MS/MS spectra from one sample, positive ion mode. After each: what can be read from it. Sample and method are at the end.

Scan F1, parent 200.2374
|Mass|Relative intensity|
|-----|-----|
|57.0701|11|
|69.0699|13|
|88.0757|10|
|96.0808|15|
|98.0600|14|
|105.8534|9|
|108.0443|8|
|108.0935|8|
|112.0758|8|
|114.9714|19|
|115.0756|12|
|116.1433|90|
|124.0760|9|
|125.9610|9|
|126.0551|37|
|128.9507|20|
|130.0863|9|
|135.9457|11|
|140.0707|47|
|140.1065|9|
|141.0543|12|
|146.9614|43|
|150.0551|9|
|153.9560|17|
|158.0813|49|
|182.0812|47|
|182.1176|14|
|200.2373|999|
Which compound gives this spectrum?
The ion is C13H30N+. Retention time: 242 s.

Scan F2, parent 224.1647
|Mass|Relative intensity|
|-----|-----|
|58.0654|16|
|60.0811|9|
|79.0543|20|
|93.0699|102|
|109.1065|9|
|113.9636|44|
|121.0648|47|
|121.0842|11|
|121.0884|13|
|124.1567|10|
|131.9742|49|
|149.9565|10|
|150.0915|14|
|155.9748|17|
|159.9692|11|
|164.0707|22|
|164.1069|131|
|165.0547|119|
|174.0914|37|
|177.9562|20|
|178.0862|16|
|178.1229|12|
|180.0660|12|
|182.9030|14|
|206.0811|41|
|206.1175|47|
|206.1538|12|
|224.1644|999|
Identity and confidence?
Best ion formula, uncertain: C13H22NO2+. This spectrum alone may not be enough to confirm it. Retention time: 243 s.

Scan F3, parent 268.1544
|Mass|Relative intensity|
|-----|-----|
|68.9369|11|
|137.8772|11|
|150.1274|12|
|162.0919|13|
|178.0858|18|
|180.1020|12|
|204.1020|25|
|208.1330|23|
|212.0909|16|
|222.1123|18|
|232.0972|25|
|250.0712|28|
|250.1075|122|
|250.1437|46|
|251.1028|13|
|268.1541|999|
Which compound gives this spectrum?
The ion is C14H22NO4+. Retention time: 246 s.

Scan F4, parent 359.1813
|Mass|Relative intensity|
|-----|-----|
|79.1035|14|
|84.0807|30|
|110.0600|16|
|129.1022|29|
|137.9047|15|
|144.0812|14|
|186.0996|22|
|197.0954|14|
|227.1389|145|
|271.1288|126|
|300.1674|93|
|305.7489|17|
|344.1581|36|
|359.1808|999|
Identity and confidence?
Likely formula C16H26N2O7 ([M+H]+, ion C16H27N2O7+). Confidence 0.72. Retention time: 247 s.
Peak assignments: 359.1808 = precursor; 344.1581 = C15H24N2O7+•; 300.1674 = C14H24N2O5+•; 271.1288 = C12H19N2O5+ (loss of C4H8O2); 227.1389 = C11H19N2O3+ (loss of C5H8O4); 197.0954 = C14H13O+ (loss of C2H14N2O6); 144.0812 = C10H10N+; 129.1022 = C6H13N2O+; 110.0600 = C6H8NO+; 84.0807 = C5H10N+

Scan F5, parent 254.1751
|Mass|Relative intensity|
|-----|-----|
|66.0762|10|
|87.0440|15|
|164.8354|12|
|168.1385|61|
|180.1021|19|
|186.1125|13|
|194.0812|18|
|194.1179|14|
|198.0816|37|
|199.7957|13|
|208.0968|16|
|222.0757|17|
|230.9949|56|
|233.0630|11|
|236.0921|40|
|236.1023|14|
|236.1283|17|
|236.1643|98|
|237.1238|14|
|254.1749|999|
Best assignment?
Best ion formula, uncertain: C14H24NO3+. Retention time: 253 s.

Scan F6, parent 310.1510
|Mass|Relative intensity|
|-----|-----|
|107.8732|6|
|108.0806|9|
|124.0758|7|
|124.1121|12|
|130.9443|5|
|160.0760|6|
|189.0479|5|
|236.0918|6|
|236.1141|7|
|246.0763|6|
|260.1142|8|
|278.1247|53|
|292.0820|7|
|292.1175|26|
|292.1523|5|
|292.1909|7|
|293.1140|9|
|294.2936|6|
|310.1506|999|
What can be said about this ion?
Mass differences fit CH4O to 278.1247. By mass alone: 124.1121 C8H14N+, 124.0758 C7H10NO+, 108.0806 C7H10N+. Formula: undetermined. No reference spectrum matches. Retention time: 256 s.

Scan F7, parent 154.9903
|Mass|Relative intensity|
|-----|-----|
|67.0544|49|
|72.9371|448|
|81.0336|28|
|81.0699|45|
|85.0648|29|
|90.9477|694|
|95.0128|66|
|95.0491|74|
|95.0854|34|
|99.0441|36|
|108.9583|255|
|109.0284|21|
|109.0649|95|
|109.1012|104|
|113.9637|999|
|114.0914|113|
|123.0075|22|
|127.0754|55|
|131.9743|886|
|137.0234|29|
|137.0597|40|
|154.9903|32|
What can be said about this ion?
Reads as inorganic or metal-containing ion. Confidence 0.80. Retention time: 258 s.

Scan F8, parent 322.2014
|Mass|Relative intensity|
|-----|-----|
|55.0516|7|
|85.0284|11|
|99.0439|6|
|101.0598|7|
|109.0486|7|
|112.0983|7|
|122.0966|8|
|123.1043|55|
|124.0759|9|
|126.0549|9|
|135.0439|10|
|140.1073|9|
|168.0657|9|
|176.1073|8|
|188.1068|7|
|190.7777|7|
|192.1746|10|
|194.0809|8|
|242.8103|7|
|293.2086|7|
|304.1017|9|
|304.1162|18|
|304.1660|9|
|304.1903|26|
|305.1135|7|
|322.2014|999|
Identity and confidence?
Likely formula C18H27NO4 ([M+H]+, ion C18H28NO4+). Confidence 0.84. Retention time: 259 s.
Peak assignments: 322.2014 = precursor; 304.1903 = C18H26NO3+ (loss of H2O); 304.1660 = C18H24O4+•; 194.0809 = C10H12NO3+ (loss of C8H16O); 192.1746 = C13H22N+ (loss of C5H6O4); 188.1068 = C12H14NO+ (loss of C6H14O3); 176.1073 = C11H14NO+ (loss of C7H14O3); 168.0657 = C8H10NO3+ (loss of C10H18O); 140.1073 = C8H14NO+ (loss of C10H14O3); 135.0439 = C8H7O2+ (loss of C10H21NO2); 126.0549 = C6H8NO2+ (loss of C12H20O2); 124.0759 = C7H10NO+ (loss of C11H18O3); 122.0966 = C8H12N+; 109.0486 = C3H9O4+; 101.0598 = C5H9O2+; 99.0439 = C5H7O2+; 85.0284 = C4H5O2+

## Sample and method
Listed for the study as a whole: Synechococcus, environmental samples
Acquired on: Q Exactive
Preparation in this study: Positive mode LC-MS/MS on a Q Exactive; marine dissolved organic matter and algal extracts.
Study design: Interlaboratory comparison of LC-MS/MS profiling of marine dissolved organic matter and algal extracts. Samples from one lab were run in positive mode with replicate injections.
Method: positive mode MS/MS, Q Exactive
Study: DOM Interlab-LCMS 2021 - lab22
